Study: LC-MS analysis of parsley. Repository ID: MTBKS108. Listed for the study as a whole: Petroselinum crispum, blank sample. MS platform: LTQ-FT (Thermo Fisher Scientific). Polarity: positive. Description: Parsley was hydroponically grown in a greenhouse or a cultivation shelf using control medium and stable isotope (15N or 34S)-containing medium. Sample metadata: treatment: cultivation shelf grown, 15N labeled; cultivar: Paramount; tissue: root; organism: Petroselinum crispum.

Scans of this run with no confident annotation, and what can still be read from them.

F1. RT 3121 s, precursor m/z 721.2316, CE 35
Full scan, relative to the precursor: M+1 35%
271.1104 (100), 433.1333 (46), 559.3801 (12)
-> Candidate ion formulas, none certain: C27H46O20P+, score 0.54; C32H42NaO17+, score 0.39. Top candidate: [M+H]+ of C27H45O20P. Under C27H46O20P+: main product ions: 433.1333 C18H25O12+, 271.1104 C13H20O4P+.

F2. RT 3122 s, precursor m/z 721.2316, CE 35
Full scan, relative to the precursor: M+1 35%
271.0784 (100, C10H16NaO7+), 433.1903 (50, C16H33O13+), 559.2773 (12), 272.1805 (4)
-> Ion formula probably C32H42NaO17+.

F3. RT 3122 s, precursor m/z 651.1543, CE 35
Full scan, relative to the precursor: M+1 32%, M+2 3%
271.1180 (100, C13H19O6+), 519.1671 (63), 433.0927 (7), 565.2072 (4), 475.2695 (4)
-> Composition C29H31O17+; not identified further. A better scan would help confirm this.

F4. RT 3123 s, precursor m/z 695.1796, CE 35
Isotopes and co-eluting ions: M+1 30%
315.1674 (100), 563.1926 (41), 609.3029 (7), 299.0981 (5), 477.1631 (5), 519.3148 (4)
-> Candidate ion formulas, none certain: C25H36N4O17P+, score 0.13.

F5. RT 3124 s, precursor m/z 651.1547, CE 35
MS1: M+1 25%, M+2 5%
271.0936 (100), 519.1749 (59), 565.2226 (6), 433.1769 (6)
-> Composition C29H31O17+; not identified further. A better scan would help confirm this. Much of the strong signal is not assigned to this ion.

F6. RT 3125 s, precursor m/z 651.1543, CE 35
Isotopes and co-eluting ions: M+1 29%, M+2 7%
271.1034 (100, C9H19O9+), 519.2045 (61), 433.2425 (6), 565.1865 (5)
-> Composition C29H31O17+; not identified further. A better scan would help confirm this.

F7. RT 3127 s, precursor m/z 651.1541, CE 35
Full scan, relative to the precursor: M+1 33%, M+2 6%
271.0748 (100, C19H11O2+), 519.1402 (65), 433.2368 (7), 565.2534 (5), 475.1865 (3)
-> Composition C29H31O17+; not identified further. A better scan would help confirm this.

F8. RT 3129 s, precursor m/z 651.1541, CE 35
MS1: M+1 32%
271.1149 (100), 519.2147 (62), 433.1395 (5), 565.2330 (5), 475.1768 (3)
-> Composition C29H31O17+; not identified further. A better scan would help confirm this. Much of the strong signal is not assigned to this ion.

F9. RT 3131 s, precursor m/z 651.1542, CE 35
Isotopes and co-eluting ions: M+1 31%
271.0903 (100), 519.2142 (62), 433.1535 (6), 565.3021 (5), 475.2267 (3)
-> Composition C29H31O17+; not identified further. A better scan would help confirm this. Much of the strong signal is not assigned to this ion.

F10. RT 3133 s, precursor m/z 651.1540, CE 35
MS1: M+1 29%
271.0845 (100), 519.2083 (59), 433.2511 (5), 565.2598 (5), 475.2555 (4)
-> Composition C29H31O17+; not identified further. A better scan would help confirm this. Much of the strong signal is not assigned to this ion.

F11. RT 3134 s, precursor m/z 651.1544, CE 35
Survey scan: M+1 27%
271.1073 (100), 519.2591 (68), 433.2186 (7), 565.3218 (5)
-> Composition C29H31O17+; not identified further. A better scan would help confirm this. Much of the strong signal is not assigned to this ion.

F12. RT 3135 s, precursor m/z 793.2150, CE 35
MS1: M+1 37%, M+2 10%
519.1663 (100, C20H32NaO14+), 271.0904 (92), 433.1622 (10, C24H26NaO6+), 545.3171 (6), 475.2976 (4), 775.3458 (3)
-> Ion formula probably C34H42NaO20+. A better scan would help confirm this.

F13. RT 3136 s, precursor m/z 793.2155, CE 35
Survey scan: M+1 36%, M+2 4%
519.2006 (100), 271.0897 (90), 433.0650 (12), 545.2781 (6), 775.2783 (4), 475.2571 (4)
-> Ion formula probably C34H42NaO20+. A better scan would help confirm this.

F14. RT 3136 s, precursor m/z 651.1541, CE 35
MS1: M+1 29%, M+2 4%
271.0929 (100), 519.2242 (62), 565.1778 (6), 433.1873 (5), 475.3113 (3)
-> Composition C29H31O17+; not identified further. A better scan would help confirm this. Much of the strong signal is not assigned to this ion.

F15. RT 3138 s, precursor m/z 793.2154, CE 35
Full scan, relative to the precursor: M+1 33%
519.2072 (100), 271.1042 (91), 433.2194 (9, C22H34NaO7+), 545.3831 (6), 475.2734 (3), 775.3809 (3)
-> Ion formula probably C34H42NaO20+. A better scan would help confirm this.

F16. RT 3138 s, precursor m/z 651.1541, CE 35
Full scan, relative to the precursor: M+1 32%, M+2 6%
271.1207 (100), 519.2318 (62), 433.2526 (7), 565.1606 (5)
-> Composition C29H31O17+; not identified further. A better scan would help confirm this. Much of the strong signal is not assigned to this ion.

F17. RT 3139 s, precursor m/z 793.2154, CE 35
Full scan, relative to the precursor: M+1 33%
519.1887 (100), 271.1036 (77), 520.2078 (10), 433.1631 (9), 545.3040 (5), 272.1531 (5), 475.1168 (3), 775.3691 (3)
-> Ion formula probably C34H42NaO20+. A better scan would help confirm this.

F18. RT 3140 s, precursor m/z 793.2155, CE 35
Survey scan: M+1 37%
519.1996 (100), 271.0943 (84, C14H16NaO4+), 433.1926 (10), 545.2455 (5), 475.2965 (4), 775.3790 (3)
-> Ion formula probably C34H42NaO20+. A better scan would help confirm this.

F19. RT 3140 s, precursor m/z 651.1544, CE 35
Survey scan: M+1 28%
271.1112 (100, C20H15O+), 519.1787 (63), 433.2238 (5), 565.2183 (5), 475.3417 (3)
-> Composition C29H31O17+; not identified further. A better scan would help confirm this.

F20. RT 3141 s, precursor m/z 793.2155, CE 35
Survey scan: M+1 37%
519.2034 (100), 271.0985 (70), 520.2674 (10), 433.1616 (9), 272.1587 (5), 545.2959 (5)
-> Ion formula probably C34H42NaO20+. A better scan would help confirm this.

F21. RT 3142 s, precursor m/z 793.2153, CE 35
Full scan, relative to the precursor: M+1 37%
519.1993 (100), 271.0966 (87, C16H15O4+), 433.2344 (11, C26H34NaO4+), 545.3668 (6), 475.2036 (4, C18H35O14+)
-> Ion formula probably C34H42NaO20+. A better scan would help confirm this.

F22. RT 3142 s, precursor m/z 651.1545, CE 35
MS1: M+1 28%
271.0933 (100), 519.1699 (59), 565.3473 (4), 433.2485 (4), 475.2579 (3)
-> Composition C29H31O17+; not identified further. A better scan would help confirm this. Much of the strong signal is not assigned to this ion.

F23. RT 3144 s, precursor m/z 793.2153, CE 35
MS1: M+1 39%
519.2244 (100, C27H35O10+), 271.1848 (85), 433.1353 (10, C18H25O12+), 545.3305 (7), 475.2036 (4, C18H35O14+)
-> Ion formula probably C34H42NaO20+. A better scan would help confirm this.

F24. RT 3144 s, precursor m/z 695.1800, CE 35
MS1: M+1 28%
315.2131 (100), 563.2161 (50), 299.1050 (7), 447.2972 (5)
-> Candidate ion formulas, none certain: C27H44KO14S2+, score 0.50.

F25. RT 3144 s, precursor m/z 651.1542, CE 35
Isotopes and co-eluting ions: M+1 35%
271.1166 (100, C13H19O6+), 519.1703 (62), 433.1017 (5), 565.1561 (5, C26H29O14+ loss of C3H2O3)
-> Composition C29H31O17+; not identified further. A better scan would help confirm this.

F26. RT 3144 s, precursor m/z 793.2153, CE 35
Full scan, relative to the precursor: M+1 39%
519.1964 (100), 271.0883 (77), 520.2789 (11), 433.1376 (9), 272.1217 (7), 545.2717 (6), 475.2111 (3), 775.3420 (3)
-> Ion formula probably C34H42NaO20+. A better scan would help confirm this.

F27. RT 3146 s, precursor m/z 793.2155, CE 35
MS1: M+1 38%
519.1837 (100, C24H32NaO11+), 271.0931 (84, C14H16NaO4+), 433.1920 (11), 545.4345 (5), 775.3134 (4), 475.2731 (3)
-> Ion formula probably C34H42NaO20+. A better scan would help confirm this.

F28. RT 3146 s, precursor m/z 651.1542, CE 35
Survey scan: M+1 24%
271.0815 (100, C12H15O7+), 519.1868 (65, C26H31O11+), 433.1287 (5, C25H21O7+), 565.2648 (4), 475.3079 (3)
-> Composition C29H31O17+; not identified further. A better scan would help confirm this.

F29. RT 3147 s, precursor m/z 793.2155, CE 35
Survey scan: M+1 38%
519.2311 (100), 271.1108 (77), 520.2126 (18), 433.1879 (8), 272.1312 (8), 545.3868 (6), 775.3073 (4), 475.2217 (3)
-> Ion formula probably C34H42NaO20+. A better scan would help confirm this.
